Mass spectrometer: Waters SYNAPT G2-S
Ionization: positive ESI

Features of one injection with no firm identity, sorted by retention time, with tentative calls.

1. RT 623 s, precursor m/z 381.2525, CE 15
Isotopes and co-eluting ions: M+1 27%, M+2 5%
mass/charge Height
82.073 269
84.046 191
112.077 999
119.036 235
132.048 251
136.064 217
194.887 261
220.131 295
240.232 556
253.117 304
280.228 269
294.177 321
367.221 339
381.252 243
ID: [M+K]+ of C19H38N2O3; a weak lead is Lauramidopropyl betaine, CCCCCCCCCCCC(=O)NCCC[N+](C)(C)CC(=O)[O-] or something close to it. Another ion of the same compound would help confirm this. Confidence 0.58.
Peak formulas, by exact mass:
  84.046 C4H6NO+
  112.077 C6H10NO+
  240.232 C15H30NO+
  253.117 C12H22KO3+
  280.228 C17H30NO2+
  381.252 C19H38KN2O3+ (precursor)

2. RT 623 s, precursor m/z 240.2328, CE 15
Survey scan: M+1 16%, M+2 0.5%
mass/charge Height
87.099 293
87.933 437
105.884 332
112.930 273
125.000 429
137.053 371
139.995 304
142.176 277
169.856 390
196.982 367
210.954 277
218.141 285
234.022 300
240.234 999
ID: Tentative composition C15H30NO+. This scan alone may not settle the call. Some main peaks are unassigned, so the spectrum may be mixed.

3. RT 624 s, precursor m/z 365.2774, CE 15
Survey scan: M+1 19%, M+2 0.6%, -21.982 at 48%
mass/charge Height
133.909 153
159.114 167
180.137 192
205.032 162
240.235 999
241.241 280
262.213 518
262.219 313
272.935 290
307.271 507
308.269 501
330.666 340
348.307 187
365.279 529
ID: Tentative composition C19H38N2NaO3+.

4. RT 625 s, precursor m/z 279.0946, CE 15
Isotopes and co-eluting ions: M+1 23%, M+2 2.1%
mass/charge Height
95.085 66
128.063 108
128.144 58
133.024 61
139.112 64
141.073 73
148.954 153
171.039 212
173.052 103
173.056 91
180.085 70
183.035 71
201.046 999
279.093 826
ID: [M+H]+ of C18H15OP; best candidate, uncertain: Triphenylphosphine oxide, O=P(c1ccccc1)(c1ccccc1)c1ccccc1. This scan alone may not settle the call. Confidence 0.67.
Structure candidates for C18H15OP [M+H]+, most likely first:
  Triphenylphosphine oxide, O=P(c1ccccc1)(c1ccccc1)c1ccccc1: 0.67
  none of these: 0.33
Peak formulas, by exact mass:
  201.046 C12H10OP+
  279.093 C18H16OP+ (precursor)

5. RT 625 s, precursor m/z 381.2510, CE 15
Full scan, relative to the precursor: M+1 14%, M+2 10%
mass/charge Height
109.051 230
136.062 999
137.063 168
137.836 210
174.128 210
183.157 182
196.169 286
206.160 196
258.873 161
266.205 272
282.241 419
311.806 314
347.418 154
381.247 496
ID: Composition C19H38KN2O3+; not identified further. Another ion of the same compound would help confirm this.

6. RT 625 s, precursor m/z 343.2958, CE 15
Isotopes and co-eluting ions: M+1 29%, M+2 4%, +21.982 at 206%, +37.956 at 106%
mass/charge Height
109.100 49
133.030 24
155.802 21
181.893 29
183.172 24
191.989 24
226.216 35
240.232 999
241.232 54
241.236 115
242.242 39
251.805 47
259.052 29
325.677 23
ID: Composition C19H39N2O3+; not identified further. This scan alone may not settle the call. Confidence 0.98.
Peak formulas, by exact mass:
  109.100 C8H13+
  240.232 C15H30NO+

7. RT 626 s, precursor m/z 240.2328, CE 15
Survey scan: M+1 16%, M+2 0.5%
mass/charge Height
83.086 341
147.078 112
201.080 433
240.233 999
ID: Composition C15H30NO+; not identified further. May be an in-source fragment.

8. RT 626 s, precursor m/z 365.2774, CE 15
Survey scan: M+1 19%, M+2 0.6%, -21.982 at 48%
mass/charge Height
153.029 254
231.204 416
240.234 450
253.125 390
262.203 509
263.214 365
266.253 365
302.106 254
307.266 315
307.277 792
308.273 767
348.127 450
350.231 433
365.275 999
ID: Tentative composition C19H38N2NaO3+. This scan alone may not settle the call.

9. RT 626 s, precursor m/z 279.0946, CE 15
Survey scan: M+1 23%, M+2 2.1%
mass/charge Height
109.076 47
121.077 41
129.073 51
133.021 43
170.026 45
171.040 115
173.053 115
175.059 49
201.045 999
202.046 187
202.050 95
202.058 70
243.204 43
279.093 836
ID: [M+H]+ of C18H15OP; best candidate, uncertain: Triphenylphosphine oxide, O=P(c1ccccc1)(c1ccccc1)c1ccccc1. This scan alone may not settle the call. Confidence 0.67.
Structure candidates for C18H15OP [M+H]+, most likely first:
  Triphenylphosphine oxide, O=P(c1ccccc1)(c1ccccc1)c1ccccc1: 0.67
  none of these: 0.33
Peak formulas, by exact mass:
  201.045 C12H10OP+
  279.093 C18H16OP+ (precursor)

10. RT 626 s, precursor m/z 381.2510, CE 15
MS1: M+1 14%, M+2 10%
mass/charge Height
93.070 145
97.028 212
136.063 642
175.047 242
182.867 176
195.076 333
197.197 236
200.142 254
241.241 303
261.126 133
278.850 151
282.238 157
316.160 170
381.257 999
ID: Unknown.

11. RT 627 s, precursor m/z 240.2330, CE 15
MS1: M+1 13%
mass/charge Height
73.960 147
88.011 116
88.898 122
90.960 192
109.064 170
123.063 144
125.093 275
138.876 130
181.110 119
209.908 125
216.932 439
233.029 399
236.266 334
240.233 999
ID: Tentative composition C15H30NO+. This scan alone may not settle the call. Some main peaks are unassigned, so the spectrum may be mixed.

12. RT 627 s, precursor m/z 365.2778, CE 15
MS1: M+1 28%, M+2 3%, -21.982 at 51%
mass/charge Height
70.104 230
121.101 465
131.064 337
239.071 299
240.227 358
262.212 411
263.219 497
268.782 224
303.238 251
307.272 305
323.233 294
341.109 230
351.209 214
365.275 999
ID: Lauramidopropyl betaine, CCCCCCCCCCCC(=O)NCCC[N+](C)(C)CC(=O)[O-] or a close isomer (C19H38N2O3, [M+Na]+).

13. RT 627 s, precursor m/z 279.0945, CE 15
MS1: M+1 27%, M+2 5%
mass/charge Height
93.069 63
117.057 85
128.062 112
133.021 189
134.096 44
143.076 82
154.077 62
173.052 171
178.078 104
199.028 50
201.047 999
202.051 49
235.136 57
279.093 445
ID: [M+H]+ of C18H15OP; best candidate, uncertain: Triphenylphosphine oxide, O=P(c1ccccc1)(c1ccccc1)c1ccccc1. Confidence 0.68.
Structure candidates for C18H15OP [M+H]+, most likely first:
  Triphenylphosphine oxide, O=P(c1ccccc1)(c1ccccc1)c1ccccc1: 0.68
  none of these: 0.32
Peak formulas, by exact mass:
  199.028 C12H8OP+
  201.047 C12H10OP+
  279.093 C18H16OP+ (precursor)

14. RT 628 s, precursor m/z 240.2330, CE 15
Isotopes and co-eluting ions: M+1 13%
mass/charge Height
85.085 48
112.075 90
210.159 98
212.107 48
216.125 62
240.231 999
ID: Tentative composition C15H30NO+. This scan alone may not settle the call.

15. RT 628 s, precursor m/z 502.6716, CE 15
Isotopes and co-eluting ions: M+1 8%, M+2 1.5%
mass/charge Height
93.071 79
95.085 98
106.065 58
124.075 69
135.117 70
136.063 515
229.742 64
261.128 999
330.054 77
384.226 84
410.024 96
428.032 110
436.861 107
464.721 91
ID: Likely multiply charged ion. Another ion of the same compound would help confirm this. Confidence 0.90.

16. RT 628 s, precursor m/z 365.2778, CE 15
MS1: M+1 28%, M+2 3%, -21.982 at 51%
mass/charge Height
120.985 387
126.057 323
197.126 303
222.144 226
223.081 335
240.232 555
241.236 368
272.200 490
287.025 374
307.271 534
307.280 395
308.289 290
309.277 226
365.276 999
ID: Lauramidopropyl betaine, CCCCCCCCCCCC(=O)NCCC[N+](C)(C)CC(=O)[O-] or a close isomer (C19H38N2O3, [M+Na]+). This scan alone may not settle the call. Confidence 0.93.
Structure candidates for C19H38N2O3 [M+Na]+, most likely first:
  Lauramidopropyl betaine, CCCCCCCCCCCC(=O)NCCC[N+](C)(C)CC(=O)[O-]: 0.93
  none of these: 0.07
Peak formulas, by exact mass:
  222.144 C11H21NNaO2+
  240.232 C15H30NO+
  309.277 C18H38NaO2+
  365.276 C19H38N2NaO3+ (precursor)

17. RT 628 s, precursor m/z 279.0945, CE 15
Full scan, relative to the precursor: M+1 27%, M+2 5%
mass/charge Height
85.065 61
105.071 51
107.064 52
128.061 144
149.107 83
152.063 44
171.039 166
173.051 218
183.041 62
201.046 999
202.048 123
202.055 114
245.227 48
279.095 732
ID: [M+H]+ of C18H15OP; best candidate, uncertain: Triphenylphosphine oxide, O=P(c1ccccc1)(c1ccccc1)c1ccccc1. This scan alone may not settle the call. Confidence 0.67.
Structure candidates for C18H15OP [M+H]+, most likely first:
  Triphenylphosphine oxide, O=P(c1ccccc1)(c1ccccc1)c1ccccc1: 0.67
  none of these: 0.33
Peak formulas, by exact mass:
  201.046 C12H10OP+
  279.095 C18H16OP+ (precursor)

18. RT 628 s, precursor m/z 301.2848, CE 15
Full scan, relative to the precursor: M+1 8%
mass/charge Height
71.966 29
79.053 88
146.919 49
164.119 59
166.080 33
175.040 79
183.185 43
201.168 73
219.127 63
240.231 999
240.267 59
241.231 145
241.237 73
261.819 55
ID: Tentative composition C17H37N2O2+. Confidence 0.58.
Structure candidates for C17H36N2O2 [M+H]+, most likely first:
  lauramidopropyl dimethylamine oxide, CCCCCCCCCCCC(=O)NCCC[N+](C)(C)[O-]: 0.32
  none of these: 0.68
Peak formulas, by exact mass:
  79.053 C6H7+
  183.185 C11H23N2+
  240.231 C15H30NO+
  240.267 C16H34N+

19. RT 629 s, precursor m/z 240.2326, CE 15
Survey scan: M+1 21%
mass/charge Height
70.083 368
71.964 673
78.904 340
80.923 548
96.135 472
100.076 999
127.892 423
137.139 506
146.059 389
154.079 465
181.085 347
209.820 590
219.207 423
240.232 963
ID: Tentative composition C15H30NO+. This scan alone may not settle the call. Some main peaks are unassigned, so the spectrum may be mixed.

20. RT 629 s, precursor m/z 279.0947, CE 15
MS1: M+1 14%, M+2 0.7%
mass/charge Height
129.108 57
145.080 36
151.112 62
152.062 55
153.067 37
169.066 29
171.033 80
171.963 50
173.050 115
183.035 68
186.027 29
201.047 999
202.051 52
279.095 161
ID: C18H16OP+; most likely C18H15OP as [M+H]+. No structure assigned. This scan alone may not settle the call. Confidence 0.93.
Structure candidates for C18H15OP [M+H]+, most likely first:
  Triphenylphosphine oxide, O=P(c1ccccc1)(c1ccccc1)c1ccccc1: 0.10
  none of these: 0.90
Peak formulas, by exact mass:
  201.047 C12H10OP+
  279.095 C18H16OP+ (precursor)

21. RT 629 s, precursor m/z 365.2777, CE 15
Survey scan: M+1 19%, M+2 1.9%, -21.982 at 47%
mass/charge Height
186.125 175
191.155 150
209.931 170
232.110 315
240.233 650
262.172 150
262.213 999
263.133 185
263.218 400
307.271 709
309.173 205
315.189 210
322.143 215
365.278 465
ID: Lauramidopropyl betaine, CCCCCCCCCCCC(=O)NCCC[N+](C)(C)CC(=O)[O-] or a close isomer (C19H38N2O3, [M+Na]+). This scan alone may not settle the call. Confidence 0.93.
Structure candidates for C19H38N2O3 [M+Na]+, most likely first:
  Lauramidopropyl betaine, CCCCCCCCCCCC(=O)NCCC[N+](C)(C)CC(=O)[O-]: 0.93
  none of these: 0.07
Peak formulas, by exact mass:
  191.155 C12H19N2+
  240.233 C15H30NO+
  365.278 C19H38N2NaO3+ (precursor)

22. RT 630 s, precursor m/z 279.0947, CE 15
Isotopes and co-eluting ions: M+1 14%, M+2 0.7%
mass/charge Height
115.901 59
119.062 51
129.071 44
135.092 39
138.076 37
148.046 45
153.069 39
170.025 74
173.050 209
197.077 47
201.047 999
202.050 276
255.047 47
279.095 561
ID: [M+H]+ of C18H15OP; best candidate, uncertain: Triphenylphosphine oxide, O=P(c1ccccc1)(c1ccccc1)c1ccccc1. Confidence 0.69.
Structure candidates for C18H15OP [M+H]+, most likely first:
  Triphenylphosphine oxide, O=P(c1ccccc1)(c1ccccc1)c1ccccc1: 0.69
  none of these: 0.31
Peak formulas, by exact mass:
  201.047 C12H10OP+
  279.095 C18H16OP+ (precursor)

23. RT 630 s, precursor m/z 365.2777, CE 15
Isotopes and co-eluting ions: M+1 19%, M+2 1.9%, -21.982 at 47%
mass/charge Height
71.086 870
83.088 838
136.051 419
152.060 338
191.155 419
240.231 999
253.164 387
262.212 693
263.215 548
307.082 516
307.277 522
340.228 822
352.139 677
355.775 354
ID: Lauramidopropyl betaine, CCCCCCCCCCCC(=O)NCCC[N+](C)(C)CC(=O)[O-] or a close isomer (C19H38N2O3, [M+Na]+).

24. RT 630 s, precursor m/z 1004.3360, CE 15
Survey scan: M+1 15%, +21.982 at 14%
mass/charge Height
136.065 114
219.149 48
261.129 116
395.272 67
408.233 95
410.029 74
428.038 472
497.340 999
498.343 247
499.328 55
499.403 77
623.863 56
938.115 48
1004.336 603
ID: [M+H]+ of C37H64N7O17P3S; a weak lead is CCCCCCCCCCCC=CCCC(=O)SCCNC(=O)CCNC(=O)C(O)C(C)(C)COP(=O)(O)OP(=O)(O)OCC1OC(n2cnc3c(N)ncnc32)C(O)C1OP(=O)(O)O or something close to it. Confidence 0.52.
Structure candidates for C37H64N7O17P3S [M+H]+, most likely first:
  hexadecenoyl-CoA, CCCCCCCCCCCCCC=CC(=O)SCCNC(=O)CCNC(=O)C(O)C(C)(C)COP(=O)(O)OP(=O)(O)OCC1OC(n2cnc3c(N)ncnc32)C(O)C1OP(=O)(O)O: 0.48
  CCCCCCCCCCCC=CCCC(=O)SCCNC(=O)CCNC(=O)C(O)C(C)(C)COP(=O)(O)OP(=O)(O)OCC1OC(n2cnc3c(N)ncnc32)C(O)C1OP(=O)(O)O: 0.05
  none of these: 0.47

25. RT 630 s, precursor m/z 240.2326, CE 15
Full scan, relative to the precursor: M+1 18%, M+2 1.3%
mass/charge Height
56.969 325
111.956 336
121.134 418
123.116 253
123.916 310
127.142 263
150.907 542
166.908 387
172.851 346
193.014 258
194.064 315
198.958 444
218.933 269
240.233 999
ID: Tentative composition C15H30NO+. This scan alone may not settle the call. Some main peaks are unassigned, so the spectrum may be mixed.

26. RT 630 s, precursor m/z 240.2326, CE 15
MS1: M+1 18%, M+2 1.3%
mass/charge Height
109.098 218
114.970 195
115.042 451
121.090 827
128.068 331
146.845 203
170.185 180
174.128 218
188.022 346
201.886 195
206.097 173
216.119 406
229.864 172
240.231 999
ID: Tentative composition C15H30NO+. This scan alone may not settle the call. Some main peaks are unassigned, so the spectrum may be mixed.

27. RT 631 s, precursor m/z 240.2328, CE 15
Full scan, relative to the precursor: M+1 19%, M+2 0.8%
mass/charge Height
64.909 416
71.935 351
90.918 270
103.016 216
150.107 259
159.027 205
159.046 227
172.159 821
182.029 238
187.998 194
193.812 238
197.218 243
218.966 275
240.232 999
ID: Tentative composition C15H30NO+. This scan alone may not settle the call. Some main peaks are unassigned, so the spectrum may be mixed.

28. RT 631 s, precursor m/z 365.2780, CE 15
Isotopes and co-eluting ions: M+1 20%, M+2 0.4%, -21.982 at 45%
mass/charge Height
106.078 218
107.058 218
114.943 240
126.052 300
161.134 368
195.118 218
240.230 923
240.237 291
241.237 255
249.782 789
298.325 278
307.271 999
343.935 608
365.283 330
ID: Composition C19H38N2NaO3+; not identified further. This scan alone may not settle the call.

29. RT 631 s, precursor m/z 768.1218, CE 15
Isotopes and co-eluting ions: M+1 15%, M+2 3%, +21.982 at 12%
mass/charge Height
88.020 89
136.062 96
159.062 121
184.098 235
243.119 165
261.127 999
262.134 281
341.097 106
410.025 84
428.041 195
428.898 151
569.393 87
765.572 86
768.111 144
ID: Likely Coenzyme a, CC(C)(COP(=O)(O)OP(=O)(O)OCC1OC(n2cnc3c(N)ncnc32)C(O)C1OP(=O)(O)O)C(O)C(=O)NCCC(=O)NCCS (C21H36N7O16P3S, [M+H]+). Confidence 0.78.
Structure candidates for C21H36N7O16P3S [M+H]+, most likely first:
  Coenzyme a, CC(C)(COP(=O)(O)OP(=O)(O)OCC1OC(n2cnc3c(N)ncnc32)C(O)C1OP(=O)(O)O)C(O)C(=O)NCCC(=O)NCCS: 0.78
  CC(C)(COP(=O)(O)OP(=O)(O)OCC1OC(n2cnc3c(N)ncnc32)C(OP(=O)(O)O)C1O)C(O)C(=O)NCCC(=O)NCCS: 0.08
  CC(C)(CC(O)C(=O)NCCC(=O)NCCS)OP(=O)(O)OP(=O)(O)OCC1OC(n2cnc3c(N)ncnc32)C(O)C1OP(=O)(O)O: 0.07
  CC(C)(COP(=O)(OCC1OC(n2cnc3c(N)ncnc32)C(O)C1OP(=O)(O)O)OP(=O)(O)O)C(O)C(=O)NCCC(=O)NCCS: 0.05
  none of these: 0.02
Peak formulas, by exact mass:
  88.020 C3H6NS+
  768.111 C21H37N7O16P3S+ (precursor)
